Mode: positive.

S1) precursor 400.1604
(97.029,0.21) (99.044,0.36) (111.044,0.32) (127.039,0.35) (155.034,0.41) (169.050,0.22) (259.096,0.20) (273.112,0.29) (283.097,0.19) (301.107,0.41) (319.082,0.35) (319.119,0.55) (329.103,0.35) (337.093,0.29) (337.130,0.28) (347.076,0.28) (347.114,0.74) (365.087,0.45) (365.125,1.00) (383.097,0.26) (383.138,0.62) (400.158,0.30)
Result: Ion C18H26NO9+, likely [M+NH4]+ of C18H22O9; structure open. (p = 0.97). Retention 2.7 min.
Annotated peaks: 97.029: C5H5O2+; 99.044: C5H7O2+; 111.044: C6H7O2+; 127.039: C6H7O3+; 155.034: C7H7O4+; 169.050: C8H9O4+; 259.096: C15H15O4+; 273.112: C16H17O4+; 283.097: C17H15O4+; 301.107: C17H17O5+ (CH9NO4 lost); 319.082: C16H15O7+ (C2H11NO2 lost); 319.119: C17H19O6+ (CH7NO3 lost); 329.103: C18H17O6+ (H9NO3 lost); 337.093: C16H17O8+ (C2H9NO lost); 347.114: C18H19O7+ (2 H2O + NH3 lost); 400.158: C18H26NO9+ precursor

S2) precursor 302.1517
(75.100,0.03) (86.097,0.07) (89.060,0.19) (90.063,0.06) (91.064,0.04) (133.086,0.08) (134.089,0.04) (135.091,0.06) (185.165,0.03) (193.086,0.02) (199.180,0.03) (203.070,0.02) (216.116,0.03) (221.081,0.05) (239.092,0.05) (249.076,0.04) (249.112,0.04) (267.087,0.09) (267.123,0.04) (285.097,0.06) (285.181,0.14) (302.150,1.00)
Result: Small ions: 133.086 C6H13O3+, 89.060 C4H9O2+, 86.097 C5H12N+. Formula: undetermined. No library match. Retention 2.7 min.

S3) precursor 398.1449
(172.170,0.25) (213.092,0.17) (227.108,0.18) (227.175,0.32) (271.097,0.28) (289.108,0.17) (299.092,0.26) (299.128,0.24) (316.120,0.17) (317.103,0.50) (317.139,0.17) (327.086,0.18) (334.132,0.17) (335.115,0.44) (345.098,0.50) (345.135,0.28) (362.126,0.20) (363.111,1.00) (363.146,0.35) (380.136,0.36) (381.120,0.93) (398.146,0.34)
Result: Composition C18H24NO9+; not identified further. Retention 2.7 min.

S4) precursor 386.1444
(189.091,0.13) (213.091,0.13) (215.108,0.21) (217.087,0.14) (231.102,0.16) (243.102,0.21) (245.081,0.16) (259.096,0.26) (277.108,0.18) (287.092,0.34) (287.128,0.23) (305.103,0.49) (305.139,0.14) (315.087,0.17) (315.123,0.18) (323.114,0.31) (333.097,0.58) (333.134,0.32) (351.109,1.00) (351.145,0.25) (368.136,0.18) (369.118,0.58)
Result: Ion C17H24NO9+, likely [M+NH4]+ of C17H20O9; structure open. (p = 0.93). Retention 2.7 min.
Annotated peaks: 189.091: C12H13O2+; 213.091: C14H13O2+; 215.108: C14H15O2+; 217.087: C13H13O3+; 231.102: C14H15O3+; 243.102: C15H15O3+; 245.081: C14H13O4+; 259.096: C15H15O4+; 277.108: C15H17O5+; 287.092: C16H15O5+ (CH9NO4 lost); 305.103: C16H17O6+ (CH7NO3 lost); 315.087: C17H15O6+ (H9NO3 lost); 333.097: C17H17O7+ (2 H2O + NH3 lost); 369.118: C17H21O9+ (NH3 lost)

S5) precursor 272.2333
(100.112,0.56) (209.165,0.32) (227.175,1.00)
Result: Mass differences fit C2H7N to 227.175. Formula candidates: C14H30N3O2+ 0.88. If right, neutral C14H29N3O2, [M+H]+. If C14H30N3O2+: peaks explained: 227.175 C12H23N2O2+, 209.165 C12H21N2O+, 100.112 C6H14N+. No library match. Retention 2.7 min.

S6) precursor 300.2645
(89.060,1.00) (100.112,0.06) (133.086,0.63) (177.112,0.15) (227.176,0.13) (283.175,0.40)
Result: Small ions: 100.112 C6H14N+, 89.060 C4H9O2+. Formula: undetermined. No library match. Retention 2.7 min.

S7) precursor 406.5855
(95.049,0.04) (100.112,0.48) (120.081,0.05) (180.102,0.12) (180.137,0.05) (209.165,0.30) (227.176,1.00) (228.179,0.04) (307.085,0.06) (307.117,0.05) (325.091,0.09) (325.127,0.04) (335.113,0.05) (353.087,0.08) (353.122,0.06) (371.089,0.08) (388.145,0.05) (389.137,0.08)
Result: Small ions: 120.081 C8H10N+, 100.112 C6H14N+. Formula: undetermined. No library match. Retention 2.7 min.

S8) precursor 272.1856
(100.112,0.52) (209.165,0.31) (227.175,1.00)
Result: Best ion formula, uncertain: C14H26NO4+. This ion alone may not settle the call. Much of the strong signal is not assigned to this ion. Retention 2.7 min.

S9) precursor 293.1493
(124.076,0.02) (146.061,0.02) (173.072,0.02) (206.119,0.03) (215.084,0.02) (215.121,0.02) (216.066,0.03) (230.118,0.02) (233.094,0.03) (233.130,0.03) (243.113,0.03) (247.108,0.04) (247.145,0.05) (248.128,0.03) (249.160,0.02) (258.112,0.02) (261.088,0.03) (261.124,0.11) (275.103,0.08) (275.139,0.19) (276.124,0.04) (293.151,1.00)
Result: Best ion formula, uncertain: C15H21N2O4+. A better scan would help confirm this. (p = 0.87). Retention 2.9 min.
Annotated peaks: 124.076: C7H10NO+; 146.061: C9H8NO+; 173.072: C10H9N2O+; 206.119: C12H16NO2+ (C3H5NO2 lost); 216.066: C12H10NO3+ (C3H11NO lost); 230.118: C14H16NO2+ (CH5NO2 lost); 243.113: C14H15N2O2+ (CH6O2 lost); 247.108: C13H15N2O3+ (C2H6O lost); 248.128: C14H18NO3+ (CH3NO lost); 249.160: C14H21N2O2+ (CO2 lost); 258.112: C15H16NO3+ (H2O + NH3 lost); 261.124: C14H17N2O3+ (CH4O lost); 275.139: C15H19N2O3+ (H2O lost); 276.124: C15H18NO4+ (NH3 lost); 293.151: C15H21N2O4+ precursor

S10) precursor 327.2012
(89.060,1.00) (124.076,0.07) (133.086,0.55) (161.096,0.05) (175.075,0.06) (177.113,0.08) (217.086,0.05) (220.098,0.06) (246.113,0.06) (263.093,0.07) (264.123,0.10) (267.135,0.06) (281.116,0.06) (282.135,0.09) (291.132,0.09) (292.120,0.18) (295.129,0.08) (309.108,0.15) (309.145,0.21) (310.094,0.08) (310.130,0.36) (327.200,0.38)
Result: [M+H]+ of C14H30O8; a weak lead is heptaethylene glycol, OCCOCCOCCOCCOCCOCCOCCO or something close to it. (p = 0.64). Retention 2.9 min.
Annotated peaks: 89.060: C4H9O2+; 133.086: C6H13O3+; 161.096: C11H13O+; 175.075: C11H11O2+; 177.113: C8H17O4+; 327.200: C14H31O8+ precursor
Possible structures for C14H30O8 [M+H]+ (probability): heptaethylene glycol, OCCOCCOCCOCCOCCOCCOCCO (0.13); other (0.87)

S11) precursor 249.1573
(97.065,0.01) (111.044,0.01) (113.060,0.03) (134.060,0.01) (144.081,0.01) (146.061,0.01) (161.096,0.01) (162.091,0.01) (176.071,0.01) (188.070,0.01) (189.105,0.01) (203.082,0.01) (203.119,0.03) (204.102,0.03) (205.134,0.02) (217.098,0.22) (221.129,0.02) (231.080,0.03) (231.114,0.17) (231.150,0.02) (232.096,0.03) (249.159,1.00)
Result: Composition C12H22N2NaO2+; not identified further. This ion alone may not settle the call. Retention 2.9 min.

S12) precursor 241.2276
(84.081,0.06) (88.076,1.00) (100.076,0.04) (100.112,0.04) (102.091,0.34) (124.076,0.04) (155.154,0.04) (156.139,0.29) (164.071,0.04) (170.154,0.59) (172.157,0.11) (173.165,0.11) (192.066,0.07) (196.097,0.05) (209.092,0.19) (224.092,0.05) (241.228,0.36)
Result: Composition C14H29N2O+; not identified further. A better scan would help confirm this. (p = 0.91). Retention 2.9 min.
Annotated peaks: 84.081: C5H10N+; 88.076: C4H10NO+; 100.076: C5H10NO+; 100.112: C6H14N+; 102.091: C5H12NO+; 124.076: C7H10NO+; 155.154: C9H19N2+ (C5H10O lost); 156.139: C9H18NO+ (C5H11N lost); 170.154: C10H20NO+ (C4H9N lost); 173.165: C9H21N2O+ (C5H8 lost); 241.228: C14H29N2O+ precursor

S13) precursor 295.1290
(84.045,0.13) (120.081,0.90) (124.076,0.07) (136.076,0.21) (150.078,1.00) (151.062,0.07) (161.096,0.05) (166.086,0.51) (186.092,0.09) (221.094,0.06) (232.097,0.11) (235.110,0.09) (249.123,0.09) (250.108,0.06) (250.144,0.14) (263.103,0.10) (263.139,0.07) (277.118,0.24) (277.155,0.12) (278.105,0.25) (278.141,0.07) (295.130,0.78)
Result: Likely Glutamylphenylalanine, NC(CCC(=O)NC(Cc1ccccc1)C(=O)O)C(=O)O (C14H18N2O5, [M+H]+). Class: Carboxylic acids and derivatives. (p = 0.76). Retention 3.0 min.
Annotated peaks: 84.045: C4H6NO+; 120.081: C8H10N+ phenylalanine immonium; 124.076: C7H10NO+; 136.076: C8H10NO+; 161.096: C11H13O+; 166.086: C9H12NO2+; 186.092: C12H12NO+; 232.097: C13H14NO3+ (CH5NO2 lost); 249.123: C13H17N2O3+ (CH2O2 lost); 250.108: C13H16NO4+ (CH3NO lost); 263.103: C13H15N2O4+ (CH4O lost); 277.118: C14H17N2O4+ (H2O lost); 295.130: C14H19N2O5+ precursor
Possible structures for C14H18N2O5 [M+H]+ (probability): Glutamylphenylalanine, NC(CCC(=O)NC(Cc1ccccc1)C(=O)O)C(=O)O (0.76); other (0.24)

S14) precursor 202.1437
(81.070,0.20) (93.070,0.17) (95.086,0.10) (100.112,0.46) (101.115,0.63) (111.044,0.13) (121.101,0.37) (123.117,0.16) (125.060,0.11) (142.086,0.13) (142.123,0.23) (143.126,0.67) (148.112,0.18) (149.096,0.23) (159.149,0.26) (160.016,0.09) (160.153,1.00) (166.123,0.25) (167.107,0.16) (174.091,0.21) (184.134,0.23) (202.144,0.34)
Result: Best ion formula, uncertain: C10H20NO3+. (p = 0.82). Retention 3.0 min.
Annotated peaks: 81.070: C6H9+; 93.070: C7H9+; 95.086: C7H11+; 100.112: C6H14N+; 111.044: C6H7O2+ (C4H13NO lost); 121.101: C9H13+ (CH7NO3 lost); 123.117: C9H15+ (CH5NO3 lost); 125.060: C7H9O2+ (C3H11NO lost); 142.086: C7H12NO2+ (C3H8O lost); 142.123: C8H16NO+ (C2H4O2 lost); 148.112: C10H14N+ (3 H2O lost); 149.096: C10H13O+ (2 H2O + NH3 lost); 166.123: C10H16NO+ (2 H2O lost); 167.107: C10H15O2+ (H2O + NH3 lost); 184.134: C10H18NO2+ (H2O lost); 202.144: C10H20NO3+ precursor

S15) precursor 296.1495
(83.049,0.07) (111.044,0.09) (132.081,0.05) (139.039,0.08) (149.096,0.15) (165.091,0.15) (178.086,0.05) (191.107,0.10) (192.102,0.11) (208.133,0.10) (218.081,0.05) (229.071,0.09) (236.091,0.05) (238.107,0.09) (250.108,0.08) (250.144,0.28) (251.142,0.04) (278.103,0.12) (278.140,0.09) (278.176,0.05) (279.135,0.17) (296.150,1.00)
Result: Ion C15H22NO5+, likely [M+H]+ of C15H21NO5; structure open. (p = 0.87). Retention 3.0 min.
Annotated peaks: 83.049: C5H7O+; 111.044: C6H7O2+; 132.081: C9H10N+; 139.039: C7H7O3+; 149.096: C10H13O+; 165.091: C10H13O2+; 178.086: C10H12NO2+; 191.107: C12H15O2+; 192.102: C11H14NO2+; 208.133: C12H18NO2+ (C3H4O3 lost); 218.081: C12H12NO3+ (C3H10O2 lost); 238.107: C12H16NO4+ (C3H6O lost); 250.108: C13H16NO4+ (C2H6O lost); 250.144: C14H20NO3+ (CH2O2 lost); 278.140: C15H20NO4+ (H2O lost); 296.150: C15H22NO5+ precursor

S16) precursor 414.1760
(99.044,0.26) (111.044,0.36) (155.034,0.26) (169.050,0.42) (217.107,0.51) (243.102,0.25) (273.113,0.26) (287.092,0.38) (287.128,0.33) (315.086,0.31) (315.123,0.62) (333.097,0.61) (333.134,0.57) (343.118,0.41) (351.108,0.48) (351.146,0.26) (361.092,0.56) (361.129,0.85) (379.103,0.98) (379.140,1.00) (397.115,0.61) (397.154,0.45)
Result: Ion C19H28NO9+, likely [M+NH4]+ of C19H24O9; structure open. (p = 0.98). Retention 3.0 min.
Annotated peaks: 99.044: C5H7O2+; 111.044: C6H7O2+; 155.034: C7H7O4+; 169.050: C8H9O4+; 217.107: C10H17O5+; 273.113: C16H17O4+; 287.092: C16H15O5+; 287.128: C17H19O4+; 315.086: C17H15O6+ (C2H13NO3 lost); 315.123: C18H19O5+ (CH9NO4 lost); 333.097: C17H17O7+ (C2H11NO2 lost); 333.134: C18H21O6+ (CH7NO3 lost); 343.118: C19H19O6+ (H9NO3 lost); 351.108: C17H19O8+ (C2H9NO lost); 361.129: C19H21O7+ (2 H2O + NH3 lost)

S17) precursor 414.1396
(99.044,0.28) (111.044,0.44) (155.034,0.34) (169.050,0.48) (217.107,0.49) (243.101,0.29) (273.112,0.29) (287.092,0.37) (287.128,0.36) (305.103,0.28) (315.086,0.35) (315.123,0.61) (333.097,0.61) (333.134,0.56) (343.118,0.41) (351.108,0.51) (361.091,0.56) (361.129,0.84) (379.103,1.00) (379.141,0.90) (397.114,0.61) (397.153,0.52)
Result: Ion C18H24NO10+, likely [M+NH4]+ of C18H20O10; structure open. (p = 0.88). Retention 3.0 min.
Annotated peaks: 99.044: C5H7O2+; 111.044: C6H7O2+; 155.034: C7H7O4+; 169.050: C8H9O4+; 217.107: C10H17O5+; 243.101: C15H15O3+; 273.112: C16H17O4+; 287.092: C16H15O5+; 287.128: C17H19O4+; 305.103: C16H17O6+; 315.086: C17H15O6+ (CH9NO4 lost); 333.097: C17H17O7+ (CH7NO3 lost); 351.108: C17H19O8+ (CH5NO2 lost); 361.091: C18H17O8+ (2 H2O + NH3 lost); 379.103: C18H19O9+ (H2O + NH3 lost); 397.114: C18H21O10+ (NH3 lost)

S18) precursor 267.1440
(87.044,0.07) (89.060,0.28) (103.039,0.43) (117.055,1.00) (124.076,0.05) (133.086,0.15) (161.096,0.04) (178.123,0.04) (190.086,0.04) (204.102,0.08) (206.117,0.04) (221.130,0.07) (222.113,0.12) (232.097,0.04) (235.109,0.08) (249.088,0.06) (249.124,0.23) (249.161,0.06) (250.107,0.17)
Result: Small ions: 133.086 C6H13O3+, 117.055 C5H9O3+, 103.039 C4H7O3+, 89.060 C4H9O2+, 87.044 C4H7O2+. Formula candidates: C11H23O7+ 0.32. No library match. Retention 3.1 min.

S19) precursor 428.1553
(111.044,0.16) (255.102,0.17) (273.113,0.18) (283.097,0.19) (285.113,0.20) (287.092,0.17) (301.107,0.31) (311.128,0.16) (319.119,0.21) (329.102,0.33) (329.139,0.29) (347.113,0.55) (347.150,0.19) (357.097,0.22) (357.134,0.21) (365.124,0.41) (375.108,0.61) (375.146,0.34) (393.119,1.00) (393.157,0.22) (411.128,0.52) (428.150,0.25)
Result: Ion C19H26NO10+, likely [M+NH4]+ of C19H22O10; structure open. (p = 0.89). Retention 3.1 min.
Annotated peaks: 111.044: C6H7O2+; 255.102: C16H15O3+; 273.113: C16H17O4+; 283.097: C17H15O4+; 285.113: C17H17O4+; 287.092: C16H15O5+; 301.107: C17H17O5+; 319.119: C17H19O6+; 329.102: C18H17O6+ (CH9NO4 lost); 347.113: C18H19O7+ (CH7NO3 lost); 357.097: C19H17O7+ (H9NO3 lost); 365.124: C18H21O8+ (CH5NO2 lost); 375.108: C19H19O8+ (2 H2O + NH3 lost); 393.119: C19H21O9+ (H2O + NH3 lost)

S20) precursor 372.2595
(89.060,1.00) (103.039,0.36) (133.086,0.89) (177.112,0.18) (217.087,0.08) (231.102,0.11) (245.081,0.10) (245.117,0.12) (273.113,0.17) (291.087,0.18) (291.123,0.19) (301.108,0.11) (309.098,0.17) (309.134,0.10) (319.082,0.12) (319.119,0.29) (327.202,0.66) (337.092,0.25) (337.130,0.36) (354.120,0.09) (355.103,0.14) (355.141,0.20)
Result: Ion C16H38NO8+, likely [M+NH4]+ of C16H34O8; structure open. Class: Organooxygen compounds. A better scan would help confirm this. (p = 0.88). Retention 3.2 min.
Annotated peaks: 89.060: C4H9O2+; 103.039: C4H7O3+; 133.086: C6H13O3+; 177.112: C8H17O4+; 327.202: C14H31O8+ (C2H7N lost)

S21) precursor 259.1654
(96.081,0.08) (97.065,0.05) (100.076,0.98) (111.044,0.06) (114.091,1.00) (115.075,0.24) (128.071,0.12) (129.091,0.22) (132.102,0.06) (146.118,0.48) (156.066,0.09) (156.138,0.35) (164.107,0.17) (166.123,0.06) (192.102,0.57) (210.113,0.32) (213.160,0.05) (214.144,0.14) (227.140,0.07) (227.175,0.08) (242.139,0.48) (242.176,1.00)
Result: Ion C12H23N2O4+, likely [M+H]+ of C12H22N2O4; structure open. (p = 0.87). Retention 3.2 min.
Annotated peaks: 96.081: C6H10N+; 97.065: C6H9O+; 100.076: C5H10NO+; 111.044: C6H7O2+; 114.091: C6H12NO+; 115.075: C6H11O2+; 128.071: C6H10NO2+; 129.091: C7H13O2+; 132.102: C6H14NO2+; 146.118: C7H16NO2+; 156.066: C7H10NO3+; 156.138: C9H18NO+; 164.107: C10H14NO+ (C2H9NO3 lost); 166.123: C10H16NO+ (C2H7NO3 lost); 192.102: C11H14NO2+ (CH9NO2 lost); 210.113: C11H16NO3+ (CH7NO lost); 213.160: C11H21N2O2+ (CH2O2 lost); 214.144: C11H20NO3+ (CH3NO lost); 227.140: C11H19N2O3+ (CH4O lost); 242.139: C12H20NO4+ (NH3 lost)

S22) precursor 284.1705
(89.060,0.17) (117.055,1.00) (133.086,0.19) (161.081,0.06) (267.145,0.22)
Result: Tentatively COC(=O)COCCOCCOCCOCCO (C11H22O7, [M+NH4]+). Class: Carboxylic acids and derivatives. (p = 0.69). Retention 3.3 min.
Annotated peaks: 89.060: C4H9O2+; 117.055: C5H9O3+; 133.086: C6H13O3+; 267.145: C11H23O7+ (NH3 lost)
Possible structures for C11H22O7 [M+NH4]+ (probability): COC(=O)COCCOCCOCCOCCO (0.69); other (0.31)

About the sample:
Source given for the study: Ocean Environmental Samples
Instrument: Q Exactive
Run details: method: Q Exactive
Data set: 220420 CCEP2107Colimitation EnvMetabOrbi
